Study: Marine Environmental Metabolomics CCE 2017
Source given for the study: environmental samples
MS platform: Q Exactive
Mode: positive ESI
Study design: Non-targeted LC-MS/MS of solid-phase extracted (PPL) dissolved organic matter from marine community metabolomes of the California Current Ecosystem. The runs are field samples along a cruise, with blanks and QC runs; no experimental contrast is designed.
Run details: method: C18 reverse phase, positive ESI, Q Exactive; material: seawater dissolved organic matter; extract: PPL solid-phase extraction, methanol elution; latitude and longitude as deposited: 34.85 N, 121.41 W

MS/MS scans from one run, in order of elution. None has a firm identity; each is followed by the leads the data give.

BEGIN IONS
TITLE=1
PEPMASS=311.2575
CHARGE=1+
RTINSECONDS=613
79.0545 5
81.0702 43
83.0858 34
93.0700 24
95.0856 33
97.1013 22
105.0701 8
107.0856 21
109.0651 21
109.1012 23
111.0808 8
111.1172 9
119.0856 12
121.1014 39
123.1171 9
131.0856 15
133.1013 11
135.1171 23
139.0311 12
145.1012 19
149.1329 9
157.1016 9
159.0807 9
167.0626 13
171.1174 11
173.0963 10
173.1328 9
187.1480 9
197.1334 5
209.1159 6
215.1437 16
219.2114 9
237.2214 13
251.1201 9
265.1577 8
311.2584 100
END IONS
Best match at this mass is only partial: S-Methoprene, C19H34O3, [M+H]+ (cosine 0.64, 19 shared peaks). No formula scored well. By mass alone: 149.1329 C11H17+, 135.1171 C10H15+, 123.1171 C9H15+, 121.1014 C9H13+, 111.1172 C8H15+, 111.0808 C7H11O+, 109.1012 C8H13+, 109.0651 C7H9O+, 107.0856 C8H11+, 105.0701 C8H9+, 97.1013 C7H13+, 95.0856 C7H11+, 93.0700 C7H9+, 83.0858 C6H11+, 81.0702 C6H9+, 79.0545 C6H7+.

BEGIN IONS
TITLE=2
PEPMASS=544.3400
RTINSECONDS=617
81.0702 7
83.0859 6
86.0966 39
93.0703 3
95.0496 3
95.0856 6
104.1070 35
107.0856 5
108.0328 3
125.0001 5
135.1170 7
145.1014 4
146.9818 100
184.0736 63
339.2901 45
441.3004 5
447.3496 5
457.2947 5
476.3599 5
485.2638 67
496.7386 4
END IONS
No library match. No formula scored well. By mass alone: 135.1170 C10H15+, 104.1070 C5H14NO+, 95.0856 C7H11+, 86.0966 C5H12N+, 83.0859 C6H11+, 81.0702 C6H9+. Commonly read as 104.1070 (choline), though other structures fit.

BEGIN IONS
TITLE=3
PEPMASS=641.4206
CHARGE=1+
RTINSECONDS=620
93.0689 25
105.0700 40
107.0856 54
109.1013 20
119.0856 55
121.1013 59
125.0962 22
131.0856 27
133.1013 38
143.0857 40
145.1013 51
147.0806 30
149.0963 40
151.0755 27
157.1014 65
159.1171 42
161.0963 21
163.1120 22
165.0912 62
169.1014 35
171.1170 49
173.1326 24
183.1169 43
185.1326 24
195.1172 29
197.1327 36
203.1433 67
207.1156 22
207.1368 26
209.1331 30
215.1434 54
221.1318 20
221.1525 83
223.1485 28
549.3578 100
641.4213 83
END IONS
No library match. No formula scored well. By mass alone: 173.1326 C13H17+, 171.1170 C13H15+, 169.1014 C13H13+, 163.1120 C11H15O+, 159.1171 C12H15+, 149.0963 C10H13O+, 143.0857 C11H11+, 131.0856 C10H11+, 125.0962 C8H13O+, 121.1013 C9H13+, 119.0856 C9H11+, 109.1013 C8H13+, 107.0856 C8H11+, 105.0700 C8H9+.

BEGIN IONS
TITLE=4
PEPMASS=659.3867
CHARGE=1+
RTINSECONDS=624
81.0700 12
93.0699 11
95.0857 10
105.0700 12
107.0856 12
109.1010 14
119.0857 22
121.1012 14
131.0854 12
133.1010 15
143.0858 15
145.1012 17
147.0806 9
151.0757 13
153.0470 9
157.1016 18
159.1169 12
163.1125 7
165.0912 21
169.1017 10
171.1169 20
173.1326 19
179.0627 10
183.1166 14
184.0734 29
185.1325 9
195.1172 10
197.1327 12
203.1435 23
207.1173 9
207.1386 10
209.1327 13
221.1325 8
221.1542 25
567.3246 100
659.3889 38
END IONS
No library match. No formula scored well. By mass alone: 173.1326 C13H17+, 171.1169 C13H15+, 169.1017 C13H13+, 163.1125 C11H15O+, 159.1169 C12H15+, 151.0757 C9H11O2+, 143.0858 C11H11+, 131.0854 C10H11+, 121.1012 C9H13+, 119.0857 C9H11+, 109.1010 C8H13+, 107.0856 C8H11+, 105.0700 C8H9+, 95.0857 C7H11+, 93.0699 C7H9+, 81.0700 C6H9+.

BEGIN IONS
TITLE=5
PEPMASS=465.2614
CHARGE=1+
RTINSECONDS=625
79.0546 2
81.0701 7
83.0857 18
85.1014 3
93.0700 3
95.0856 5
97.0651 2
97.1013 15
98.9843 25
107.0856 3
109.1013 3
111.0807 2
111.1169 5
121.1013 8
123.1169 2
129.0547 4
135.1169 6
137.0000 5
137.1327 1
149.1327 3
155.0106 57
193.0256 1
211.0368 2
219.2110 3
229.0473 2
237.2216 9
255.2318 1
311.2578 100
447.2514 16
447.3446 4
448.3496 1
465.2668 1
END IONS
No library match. No formula scored well. By mass alone: 135.1169 C10H15+, 121.1013 C9H13+, 111.1169 C8H15+, 97.1013 C7H13+, 95.0856 C7H11+, 83.0857 C6H11+, 81.0701 C6H9+.

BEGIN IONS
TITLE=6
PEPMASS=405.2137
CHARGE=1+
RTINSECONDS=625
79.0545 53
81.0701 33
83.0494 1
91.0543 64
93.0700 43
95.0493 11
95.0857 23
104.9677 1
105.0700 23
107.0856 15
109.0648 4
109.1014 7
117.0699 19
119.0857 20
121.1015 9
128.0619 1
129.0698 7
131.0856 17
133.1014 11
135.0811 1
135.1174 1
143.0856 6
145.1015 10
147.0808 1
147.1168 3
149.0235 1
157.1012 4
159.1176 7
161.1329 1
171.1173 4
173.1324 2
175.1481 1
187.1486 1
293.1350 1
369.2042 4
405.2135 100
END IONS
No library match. No formula scored well. By mass alone: 171.1173 C13H15+, 147.1168 C11H15+, 143.0856 C11H11+, 131.0856 C10H11+, 129.0698 C10H9+, 121.1015 C9H13+, 119.0857 C9H11+, 117.0699 C9H9+, 109.1014 C8H13+, 109.0648 C7H9O+, 107.0856 C8H11+, 105.0700 C8H9+, 95.0857 C7H11+, 95.0493 C6H7O+, 93.0700 C7H9+, 91.0543 C7H7+, 81.0701 C6H9+, 79.0545 C6H7+. Commonly read as 91.0543 (benzyl or tropylium), though other structures fit.

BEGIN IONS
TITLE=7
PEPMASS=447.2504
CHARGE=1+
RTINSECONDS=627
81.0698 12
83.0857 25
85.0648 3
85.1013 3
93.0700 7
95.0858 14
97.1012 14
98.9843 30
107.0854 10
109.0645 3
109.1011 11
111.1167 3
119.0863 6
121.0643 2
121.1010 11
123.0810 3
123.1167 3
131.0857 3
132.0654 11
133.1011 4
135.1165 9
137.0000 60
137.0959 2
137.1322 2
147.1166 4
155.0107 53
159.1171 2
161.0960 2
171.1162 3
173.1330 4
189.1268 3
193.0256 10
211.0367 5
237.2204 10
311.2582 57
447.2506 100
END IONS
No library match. No formula scored well. By mass alone: 173.1330 C13H17+, 147.1166 C11H15+, 135.1165 C10H15+, 132.0654 C5H10NO3+, 123.1167 C9H15+, 121.1010 C9H13+, 109.1011 C8H13+, 107.0854 C8H11+, 97.1012 C7H13+, 95.0858 C7H11+, 93.0700 C7H9+, 85.0648 C5H9O+, 83.0857 C6H11+, 81.0698 C6H9+.

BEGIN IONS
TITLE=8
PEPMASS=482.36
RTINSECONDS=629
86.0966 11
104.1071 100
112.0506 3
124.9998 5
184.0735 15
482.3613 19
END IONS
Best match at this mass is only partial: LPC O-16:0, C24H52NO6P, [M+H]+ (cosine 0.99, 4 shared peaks). No formula scored well. By mass alone: 104.1071 C5H14NO+, 86.0966 C5H12N+. Commonly read as 104.1071 (choline), though other structures fit.

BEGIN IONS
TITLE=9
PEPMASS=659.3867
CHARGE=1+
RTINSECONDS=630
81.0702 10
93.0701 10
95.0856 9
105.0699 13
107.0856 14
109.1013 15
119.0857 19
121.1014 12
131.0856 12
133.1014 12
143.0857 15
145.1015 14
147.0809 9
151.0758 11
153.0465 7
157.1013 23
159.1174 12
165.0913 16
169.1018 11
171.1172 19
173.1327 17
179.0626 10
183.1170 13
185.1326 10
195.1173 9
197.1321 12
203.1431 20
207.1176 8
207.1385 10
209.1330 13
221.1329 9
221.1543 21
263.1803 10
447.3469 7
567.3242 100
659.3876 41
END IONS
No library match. No formula scored well. By mass alone: 173.1327 C13H17+, 171.1172 C13H15+, 169.1018 C13H13+, 165.0913 C10H13O2+, 159.1174 C12H15+, 151.0758 C9H11O2+, 143.0857 C11H11+, 131.0856 C10H11+, 121.1014 C9H13+, 119.0857 C9H11+, 109.1013 C8H13+, 107.0856 C8H11+, 105.0699 C8H9+, 95.0856 C7H11+, 93.0701 C7H9+, 81.0702 C6H9+.

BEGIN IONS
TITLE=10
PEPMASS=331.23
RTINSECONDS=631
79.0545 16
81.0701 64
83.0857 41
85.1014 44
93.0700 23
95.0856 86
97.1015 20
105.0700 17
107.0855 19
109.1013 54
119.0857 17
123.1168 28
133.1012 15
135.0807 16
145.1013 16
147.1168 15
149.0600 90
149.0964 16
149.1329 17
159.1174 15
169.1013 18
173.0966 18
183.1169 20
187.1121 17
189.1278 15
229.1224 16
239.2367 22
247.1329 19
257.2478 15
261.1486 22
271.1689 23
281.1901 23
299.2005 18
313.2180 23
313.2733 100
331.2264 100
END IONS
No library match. No formula scored well. By mass alone: 123.1168 C9H15+, 119.0857 C9H11+, 109.1013 C8H13+, 107.0855 C8H11+, 105.0700 C8H9+, 97.1015 C7H13+, 95.0856 C7H11+, 93.0700 C7H9+, 85.1014 C6H13+, 83.0857 C6H11+, 81.0701 C6H9+, 79.0545 C6H7+.

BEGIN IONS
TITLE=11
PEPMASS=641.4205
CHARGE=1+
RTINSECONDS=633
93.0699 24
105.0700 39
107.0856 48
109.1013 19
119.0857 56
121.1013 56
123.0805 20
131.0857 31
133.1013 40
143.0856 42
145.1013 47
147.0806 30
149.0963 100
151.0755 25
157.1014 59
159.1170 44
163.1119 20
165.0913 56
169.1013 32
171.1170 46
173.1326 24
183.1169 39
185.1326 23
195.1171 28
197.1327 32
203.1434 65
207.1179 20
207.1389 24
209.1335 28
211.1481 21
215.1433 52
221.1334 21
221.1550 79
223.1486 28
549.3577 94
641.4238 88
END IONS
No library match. No formula scored well. By mass alone: 173.1326 C13H17+, 171.1170 C13H15+, 169.1013 C13H13+, 165.0913 C10H13O2+, 163.1119 C11H15O+, 159.1170 C12H15+, 149.0963 C10H13O+, 143.0856 C11H11+, 131.0857 C10H11+, 123.0805 C8H11O+, 121.1013 C9H13+, 119.0857 C9H11+, 109.1013 C8H13+, 107.0856 C8H11+, 105.0700 C8H9+, 93.0699 C7H9+.

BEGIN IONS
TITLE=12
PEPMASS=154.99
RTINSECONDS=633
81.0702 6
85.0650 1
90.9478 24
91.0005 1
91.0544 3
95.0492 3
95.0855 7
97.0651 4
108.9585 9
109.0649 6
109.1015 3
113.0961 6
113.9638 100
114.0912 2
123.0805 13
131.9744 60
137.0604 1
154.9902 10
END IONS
Reads as iron adduct ion (FeC4H7N2O+). (p = 0.92)

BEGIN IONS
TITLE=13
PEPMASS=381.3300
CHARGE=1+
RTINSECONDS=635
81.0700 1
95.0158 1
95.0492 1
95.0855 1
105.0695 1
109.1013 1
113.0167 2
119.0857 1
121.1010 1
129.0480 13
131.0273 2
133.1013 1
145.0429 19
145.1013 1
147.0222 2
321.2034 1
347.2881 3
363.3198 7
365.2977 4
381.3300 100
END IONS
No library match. No formula scored well. By mass alone: 119.0857 C9H11+, 81.0700 C6H9+.

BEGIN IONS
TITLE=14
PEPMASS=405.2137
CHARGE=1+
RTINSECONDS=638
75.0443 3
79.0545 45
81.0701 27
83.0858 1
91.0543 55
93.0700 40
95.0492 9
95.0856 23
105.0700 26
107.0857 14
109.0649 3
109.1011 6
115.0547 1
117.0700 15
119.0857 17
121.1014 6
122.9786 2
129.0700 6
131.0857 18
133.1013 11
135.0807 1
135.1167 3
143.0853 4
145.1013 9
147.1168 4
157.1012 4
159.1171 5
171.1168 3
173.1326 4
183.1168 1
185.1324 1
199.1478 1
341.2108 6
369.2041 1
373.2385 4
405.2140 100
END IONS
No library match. No formula scored well. By mass alone: 173.1326 C13H17+, 171.1168 C13H15+, 159.1171 C12H15+, 147.1168 C11H15+, 143.0853 C11H11+, 131.0857 C10H11+, 129.0700 C10H9+, 121.1014 C9H13+, 119.0857 C9H11+, 117.0700 C9H9+, 109.1011 C8H13+, 107.0857 C8H11+, 105.0700 C8H9+, 95.0856 C7H11+, 95.0492 C6H7O+, 93.0700 C7H9+, 91.0543 C7H7+, 81.0701 C6H9+, 79.0545 C6H7+, 75.0443 C3H7O2+. Commonly read as 91.0543 (benzyl or tropylium), though other structures fit.

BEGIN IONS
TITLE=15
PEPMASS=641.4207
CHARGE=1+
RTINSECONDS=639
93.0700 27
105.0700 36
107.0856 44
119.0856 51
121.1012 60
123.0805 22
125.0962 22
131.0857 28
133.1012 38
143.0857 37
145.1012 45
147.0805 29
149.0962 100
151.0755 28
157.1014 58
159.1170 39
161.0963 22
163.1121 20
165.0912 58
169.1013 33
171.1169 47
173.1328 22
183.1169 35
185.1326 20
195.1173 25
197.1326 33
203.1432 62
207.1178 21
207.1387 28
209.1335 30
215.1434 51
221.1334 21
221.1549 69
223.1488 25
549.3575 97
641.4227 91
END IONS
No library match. No formula scored well. By mass alone: 173.1328 C13H17+, 171.1169 C13H15+, 169.1013 C13H13+, 163.1121 C11H15O+, 159.1170 C12H15+, 149.0962 C10H13O+, 143.0857 C11H11+, 131.0857 C10H11+, 125.0962 C8H13O+, 123.0805 C8H11O+, 121.1012 C9H13+, 119.0856 C9H11+, 107.0856 C8H11+, 105.0700 C8H9+, 93.0700 C7H9+.

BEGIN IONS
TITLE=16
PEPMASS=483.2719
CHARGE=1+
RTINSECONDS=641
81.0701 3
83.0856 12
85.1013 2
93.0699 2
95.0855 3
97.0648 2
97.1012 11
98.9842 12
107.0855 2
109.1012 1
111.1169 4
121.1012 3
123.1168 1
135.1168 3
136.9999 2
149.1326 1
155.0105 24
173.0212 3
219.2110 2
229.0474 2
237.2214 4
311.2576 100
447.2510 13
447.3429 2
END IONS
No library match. No formula scored well. By mass alone: 97.1012 C7H13+, 83.0856 C6H11+.
